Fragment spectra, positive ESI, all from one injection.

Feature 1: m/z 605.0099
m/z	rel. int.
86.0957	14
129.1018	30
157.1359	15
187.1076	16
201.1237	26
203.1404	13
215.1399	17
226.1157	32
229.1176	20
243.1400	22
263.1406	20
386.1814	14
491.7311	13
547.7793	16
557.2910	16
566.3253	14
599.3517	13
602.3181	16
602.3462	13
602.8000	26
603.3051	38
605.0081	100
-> Small ions: 86.0957 C5H12N+. Commonly read as 86.0957 (leucine or isoleucine immonium), though other structures fit. Eluted at 4.0 min.

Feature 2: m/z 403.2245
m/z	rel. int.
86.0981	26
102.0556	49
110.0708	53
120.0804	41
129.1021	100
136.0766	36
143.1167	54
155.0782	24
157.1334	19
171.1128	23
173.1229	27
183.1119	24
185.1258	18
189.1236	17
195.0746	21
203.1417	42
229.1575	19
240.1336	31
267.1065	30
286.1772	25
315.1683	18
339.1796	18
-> Small ions: 157.1334 C8H17N2O+, 129.1021 C6H13N2O+, 120.0804 C8H10N+, 110.0708 C5H8N3+, 102.0556 C4H8NO2+. Commonly read as 120.0804 (phenylalanine immonium), 110.0708 (histidine immonium), though other structures fit. Eluted at 2.9 min.

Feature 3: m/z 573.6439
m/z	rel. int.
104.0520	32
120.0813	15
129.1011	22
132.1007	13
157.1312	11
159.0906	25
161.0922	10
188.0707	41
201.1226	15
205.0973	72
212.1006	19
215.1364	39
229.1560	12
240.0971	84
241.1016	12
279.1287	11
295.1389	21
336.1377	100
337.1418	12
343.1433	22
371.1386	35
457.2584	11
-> Small ions: 159.0906 C10H11N2+, 120.0813 C8H10N+. Commonly read as 159.0906 (tryptophan immonium), though other structures fit. Eluted at 3.9 min.

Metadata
Organism or sample type: Homo sapiens
Instrument: maXis
Clinical group: cystic fibrosis
Method: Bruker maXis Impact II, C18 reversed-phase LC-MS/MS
Material: sputum
Extract: ethyl acetate and methanol
Project: Longitudinal CF Sputum Samples
Tags: Cystic Fibrosis
